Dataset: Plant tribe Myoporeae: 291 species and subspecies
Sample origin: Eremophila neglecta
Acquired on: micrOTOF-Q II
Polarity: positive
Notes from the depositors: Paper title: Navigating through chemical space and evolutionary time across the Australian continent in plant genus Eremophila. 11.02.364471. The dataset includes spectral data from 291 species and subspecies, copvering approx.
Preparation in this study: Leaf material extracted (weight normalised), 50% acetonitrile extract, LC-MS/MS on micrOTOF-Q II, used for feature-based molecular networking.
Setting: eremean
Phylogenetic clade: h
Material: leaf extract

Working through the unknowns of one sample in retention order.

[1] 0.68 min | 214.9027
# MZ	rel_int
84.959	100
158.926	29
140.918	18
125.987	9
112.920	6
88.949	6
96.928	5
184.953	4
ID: Likely inorganic or metal-containing ion. Confidence 0.80.

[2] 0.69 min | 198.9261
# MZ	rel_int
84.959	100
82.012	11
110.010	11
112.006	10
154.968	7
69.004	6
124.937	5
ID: Likely inorganic or metal-containing ion. This scan alone may not settle the call. Confidence 0.75.

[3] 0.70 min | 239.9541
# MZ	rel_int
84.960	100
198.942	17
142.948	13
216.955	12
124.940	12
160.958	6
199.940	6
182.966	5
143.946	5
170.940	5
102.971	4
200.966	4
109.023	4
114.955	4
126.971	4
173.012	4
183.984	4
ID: Likely inorganic or metal-containing ion. Confidence 0.80.

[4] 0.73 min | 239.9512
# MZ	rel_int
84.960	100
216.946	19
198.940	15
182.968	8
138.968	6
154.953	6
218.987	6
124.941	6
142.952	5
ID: Likely inorganic or metal-containing ion. Confidence 0.80.

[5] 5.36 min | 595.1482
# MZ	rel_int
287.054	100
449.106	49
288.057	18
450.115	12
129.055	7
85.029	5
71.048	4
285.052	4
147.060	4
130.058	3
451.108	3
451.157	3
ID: Likely formula C30H26O13 ([M+H]+, ion C30H27O13+). Class: Flavonoids. Confidence 0.73.
Ranked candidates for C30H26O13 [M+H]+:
  Tiliroside, O=C(C=Cc1ccc(O)cc1)OCC1OC(Oc2c(-c3ccc(O)cc3)oc3cc(O)cc(O)c3c2=O)C(O)C(O)C1O 10%
  buddlenoid A, O=C(C=Cc1ccc(O)cc1)OCC1OC(Oc2cc(O)c3c(=O)c(O)c(-c4ccc(O)cc4)oc3c2)C(O)C(O)C1O 5%
  O=C(C=Cc1ccc(O)cc1)OCC1OC(Oc2cc3c(O)cc(=O)cc-3oc2-c2ccc(O)c(O)c2)C(O)C(O)C1O 4%
  7-O-(4-Hydroxycinnamoyl) astragalin, O=C(C=Cc1ccc(O)cc1)Oc1cc(O)c2c(=O)c(OC3OC(CO)C(O)C(O)C3O)c(-c3ccc(O)cc3)oc2c1 3%
  something else 78%
Peak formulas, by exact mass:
  m/z 287.054 C15H11O6+
  m/z 129.055 C6H9O3+
  m/z 85.029 C4H5O2+

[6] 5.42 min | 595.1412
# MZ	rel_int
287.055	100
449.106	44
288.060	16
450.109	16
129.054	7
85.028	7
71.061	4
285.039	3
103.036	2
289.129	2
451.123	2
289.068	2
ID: Likely formula C30H26O13 ([M+H]+, ion C30H27O13+). Class: Flavonoids. Confidence 0.72.
Ranked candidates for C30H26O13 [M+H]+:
  Tiliroside, O=C(C=Cc1ccc(O)cc1)OCC1OC(Oc2c(-c3ccc(O)cc3)oc3cc(O)cc(O)c3c2=O)C(O)C(O)C1O 10%
  buddlenoid A, O=C(C=Cc1ccc(O)cc1)OCC1OC(Oc2cc(O)c3c(=O)c(O)c(-c4ccc(O)cc4)oc3c2)C(O)C(O)C1O 5%
  O=C(C=Cc1ccc(O)cc1)OCC1OC(Oc2cc3c(O)cc(=O)cc-3oc2-c2ccc(O)c(O)c2)C(O)C(O)C1O 4%
  7-O-(4-Hydroxycinnamoyl) astragalin, O=C(C=Cc1ccc(O)cc1)Oc1cc(O)c2c(=O)c(OC3OC(CO)C(O)C(O)C3O)c(-c3ccc(O)cc3)oc2c1 3%
  something else 78%
Peak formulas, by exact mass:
  m/z 287.055 C15H11O6+
  m/z 129.054 C6H9O3+
  m/z 85.028 C4H5O2+

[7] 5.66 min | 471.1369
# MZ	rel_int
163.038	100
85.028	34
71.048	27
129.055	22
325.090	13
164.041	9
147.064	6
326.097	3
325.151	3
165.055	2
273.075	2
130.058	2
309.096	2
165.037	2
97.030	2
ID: Likely metal adduct ion. Confidence 0.58.

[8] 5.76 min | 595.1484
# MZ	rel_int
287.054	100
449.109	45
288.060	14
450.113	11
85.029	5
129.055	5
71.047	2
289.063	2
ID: Likely formula C30H26O13 ([M+H]+, ion C30H27O13+). Class: Flavonoids. Confidence 0.73.
Ranked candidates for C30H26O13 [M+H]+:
  Tiliroside, O=C(C=Cc1ccc(O)cc1)OCC1OC(Oc2c(-c3ccc(O)cc3)oc3cc(O)cc(O)c3c2=O)C(O)C(O)C1O 10%
  buddlenoid A, O=C(C=Cc1ccc(O)cc1)OCC1OC(Oc2cc(O)c3c(=O)c(O)c(-c4ccc(O)cc4)oc3c2)C(O)C(O)C1O 5%
  O=C(C=Cc1ccc(O)cc1)OCC1OC(Oc2cc3c(O)cc(=O)cc-3oc2-c2ccc(O)c(O)c2)C(O)C(O)C1O 4%
  7-O-(4-Hydroxycinnamoyl) astragalin, O=C(C=Cc1ccc(O)cc1)Oc1cc(O)c2c(=O)c(OC3OC(CO)C(O)C(O)C3O)c(-c3ccc(O)cc3)oc2c1 3%
  something else 78%
Peak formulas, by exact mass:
  m/z 449.109 C21H21O11+
  m/z 287.054 C15H11O6+
  m/z 129.055 C6H9O3+
  m/z 85.029 C4H5O2+

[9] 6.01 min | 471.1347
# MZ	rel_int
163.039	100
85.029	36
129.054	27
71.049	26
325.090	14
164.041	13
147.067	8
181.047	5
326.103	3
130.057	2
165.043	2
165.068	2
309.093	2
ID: Likely metal adduct ion. Confidence 0.58.

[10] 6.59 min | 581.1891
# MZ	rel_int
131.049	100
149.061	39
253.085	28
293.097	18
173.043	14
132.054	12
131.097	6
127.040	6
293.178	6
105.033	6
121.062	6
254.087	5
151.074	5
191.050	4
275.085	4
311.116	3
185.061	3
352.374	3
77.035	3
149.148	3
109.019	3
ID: Best ion formula, uncertain: C27H33O14+. This scan alone may not settle the call. Confidence 0.74.
Peak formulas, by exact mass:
  m/z 293.178 C17H25O4+
  m/z 293.097 C22H13O+
  m/z 253.085 C16H13O3+
  m/z 173.043 C7H9O5+
  m/z 151.074 C9H11O2+
  m/z 149.061 C9H9O2+
  m/z 131.049 C9H7O+
  m/z 127.040 C6H7O3+
  m/z 105.033 C7H5O+

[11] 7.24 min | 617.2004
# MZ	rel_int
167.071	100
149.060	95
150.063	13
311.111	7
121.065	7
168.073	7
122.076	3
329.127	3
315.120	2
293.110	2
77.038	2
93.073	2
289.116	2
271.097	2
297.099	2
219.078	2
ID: Best ion formula, uncertain: C27H37O16+. Confidence 0.51.
Peak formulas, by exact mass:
  m/z 311.111 C15H19O7+
  m/z 167.071 C9H11O3+
  m/z 149.060 C9H9O2+
  m/z 121.065 C8H9O+

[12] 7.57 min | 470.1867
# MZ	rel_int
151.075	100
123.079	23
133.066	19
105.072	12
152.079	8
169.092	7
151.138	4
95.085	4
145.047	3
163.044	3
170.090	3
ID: Likely formula C18H28O13 ([M+NH4]+, ion C18H32NO13+). Confidence 0.71.
Peak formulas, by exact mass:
  m/z 151.075 C9H11O2+
  m/z 133.066 C9H9O+
  m/z 123.079 C8H11O+
  m/z 95.085 C7H11+

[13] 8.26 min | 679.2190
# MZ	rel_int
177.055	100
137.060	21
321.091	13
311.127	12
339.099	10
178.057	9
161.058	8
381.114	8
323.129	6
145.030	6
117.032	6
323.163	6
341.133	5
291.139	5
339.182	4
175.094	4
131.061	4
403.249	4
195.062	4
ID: Best ion formula, uncertain: C32H39O16+. This scan alone may not settle the call. Confidence 0.77.
Peak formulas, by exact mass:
  m/z 403.249 C24H35O5+
  m/z 381.114 C18H21O9+
  m/z 341.133 C27H17+
  m/z 339.182 C18H27O6+
  m/z 339.099 C23H15O3+
  m/z 323.163 C21H23O3+
  m/z 323.129 C20H19O4+
  m/z 321.091 C23H13O2+
  m/z 311.127 C19H19O4+
  m/z 291.139 C20H19O2+
  m/z 177.055 C10H9O3+
  m/z 137.060 C8H9O2+
  m/z 117.032 C8H5O+

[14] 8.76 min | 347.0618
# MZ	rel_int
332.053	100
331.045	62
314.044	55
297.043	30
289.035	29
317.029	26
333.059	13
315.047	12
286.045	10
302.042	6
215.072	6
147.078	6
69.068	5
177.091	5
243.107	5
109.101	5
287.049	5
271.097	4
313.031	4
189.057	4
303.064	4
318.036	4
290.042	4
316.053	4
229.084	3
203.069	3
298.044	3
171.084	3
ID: Likely metal adduct ion. This scan alone may not settle the call. Confidence 0.50.

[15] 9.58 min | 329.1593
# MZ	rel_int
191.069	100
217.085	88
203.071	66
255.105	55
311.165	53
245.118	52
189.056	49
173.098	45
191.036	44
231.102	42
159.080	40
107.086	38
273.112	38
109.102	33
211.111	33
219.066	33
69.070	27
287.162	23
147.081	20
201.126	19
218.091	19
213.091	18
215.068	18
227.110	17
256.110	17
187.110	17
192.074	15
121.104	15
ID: Likely metal adduct ion. Confidence 0.50.
